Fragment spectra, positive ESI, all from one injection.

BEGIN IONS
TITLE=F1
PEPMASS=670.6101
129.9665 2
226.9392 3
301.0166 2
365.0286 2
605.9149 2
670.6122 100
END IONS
Composition C42H81NNaO3+; not identified further. Another ion of the same compound would help confirm this. Retention 11.4 min.

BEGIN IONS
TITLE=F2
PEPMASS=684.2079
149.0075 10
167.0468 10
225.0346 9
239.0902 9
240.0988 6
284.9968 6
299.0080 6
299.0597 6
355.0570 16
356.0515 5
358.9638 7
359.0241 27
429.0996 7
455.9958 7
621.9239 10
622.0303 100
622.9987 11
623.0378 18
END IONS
Reads as siloxane background ion. This scan alone may not settle the call. Retention 13.9 min.

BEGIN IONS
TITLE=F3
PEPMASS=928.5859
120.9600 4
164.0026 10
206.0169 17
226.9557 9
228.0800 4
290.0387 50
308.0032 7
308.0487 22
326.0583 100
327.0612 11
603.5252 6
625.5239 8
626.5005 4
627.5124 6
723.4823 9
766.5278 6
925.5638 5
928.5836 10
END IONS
Tentatively CCCCCCCCC=CCCCCCCCC(=O)OCC(COP(=O)(O)OCCNCC1(O)OCC(O)C(O)C1O)OC(=O)CCCCCCCC=CCCCCCCCC or a related isomer (C47H88NO13P, [M+Na]+). Likely class: Glycerophospholipids. This scan alone may not settle the call. Retention 10.9 min.
Peak formulas, by exact mass: 766.5278: C41H78NNaO8P+ (loss of C6H10O5); 928.5836: precursor
Ranked candidates for C47H88NO13P [M+Na]+: CCCCCCCCC=CCCCCCCCC(=O)OCC(COP(=O)(O)OCCNCC1(O)OCC(O)C(O)C1O)OC(=O)CCCCCCCC=CCCCCCCCC: 17%; none of these: 83%

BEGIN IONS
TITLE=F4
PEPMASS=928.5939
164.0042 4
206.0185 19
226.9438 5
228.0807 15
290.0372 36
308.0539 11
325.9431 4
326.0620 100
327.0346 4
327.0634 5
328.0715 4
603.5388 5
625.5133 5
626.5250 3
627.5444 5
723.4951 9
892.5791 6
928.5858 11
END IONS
Tentatively CCCCCCCCC=CCCCCCCCC(=O)OCC(COP(=O)(O)OCCNCC1(O)OCC(O)C(O)C1O)OC(=O)CCCCCCCC=CCCCCCCCC or a related isomer (C47H88NO13P, [M+Na]+). Likely class: Glycerophospholipids. Retention 11.9 min.
Ranked candidates for C47H88NO13P [M+Na]+: CCCCCCCCC=CCCCCCCCC(=O)OCC(COP(=O)(O)OCCNCC1(O)OCC(O)C(O)C1O)OC(=O)CCCCCCCC=CCCCCCCCC: 10%; none of these: 90%

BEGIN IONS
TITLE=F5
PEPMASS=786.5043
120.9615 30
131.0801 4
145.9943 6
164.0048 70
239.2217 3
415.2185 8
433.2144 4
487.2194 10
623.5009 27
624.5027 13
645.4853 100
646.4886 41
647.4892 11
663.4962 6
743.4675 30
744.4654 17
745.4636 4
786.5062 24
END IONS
Composition C43H74NNaO8P+; not identified further. Retention 11.0 min.

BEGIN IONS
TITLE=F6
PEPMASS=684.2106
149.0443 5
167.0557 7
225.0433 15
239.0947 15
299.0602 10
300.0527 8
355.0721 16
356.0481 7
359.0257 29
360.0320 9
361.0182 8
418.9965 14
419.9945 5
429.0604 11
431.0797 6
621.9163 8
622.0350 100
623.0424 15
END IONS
Reads as siloxane background ion. This scan alone may not settle the call. Retention 13.7 min.

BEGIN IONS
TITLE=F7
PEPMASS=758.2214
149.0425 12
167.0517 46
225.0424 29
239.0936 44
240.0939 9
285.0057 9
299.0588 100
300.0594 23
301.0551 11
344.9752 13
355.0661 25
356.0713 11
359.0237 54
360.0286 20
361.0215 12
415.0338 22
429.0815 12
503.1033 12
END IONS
Reads as siloxane background ion. Retention 11.0 min.

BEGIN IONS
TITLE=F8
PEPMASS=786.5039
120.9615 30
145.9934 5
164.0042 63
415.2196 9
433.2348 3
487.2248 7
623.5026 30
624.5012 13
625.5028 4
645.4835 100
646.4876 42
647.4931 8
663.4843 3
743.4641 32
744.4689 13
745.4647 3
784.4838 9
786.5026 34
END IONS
Likely formula C43H74NO8P ([M+Na]+, ion C43H74NNaO8P+). Retention 12.1 min.

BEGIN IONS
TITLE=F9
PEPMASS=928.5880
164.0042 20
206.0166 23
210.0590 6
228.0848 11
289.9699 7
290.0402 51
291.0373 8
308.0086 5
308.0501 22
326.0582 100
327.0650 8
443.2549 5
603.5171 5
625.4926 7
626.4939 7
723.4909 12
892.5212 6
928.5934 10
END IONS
Tentatively CCCCCCCCC=CCCCCCCCC(=O)OCC(COP(=O)(O)OCCNCC1(O)OCC(O)C(O)C1O)OC(=O)CCCCCCCC=CCCCCCCCC or a related isomer (C47H88NO13P, [M+Na]+). Likely class: Glycerophospholipids. This scan alone may not settle the call. Retention 11.9 min.
Peak formulas, by exact mass: 206.0166: C4H10NNaO5P+; 210.0590: C6H12NO7+; 228.0848: C10H14NO5+
Ranked candidates for C47H88NO13P [M+Na]+: CCCCCCCCC=CCCCCCCCC(=O)OCC(COP(=O)(O)OCCNCC1(O)OCC(O)C(O)C1O)OC(=O)CCCCCCCC=CCCCCCCCC: 17%; none of these: 83%

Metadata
Source given for the study: animalia
Instrument: maXis
Preparation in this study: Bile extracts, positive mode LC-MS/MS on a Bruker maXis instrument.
Method: positive mode LC-MS/MS, maXis
Material: bile
Data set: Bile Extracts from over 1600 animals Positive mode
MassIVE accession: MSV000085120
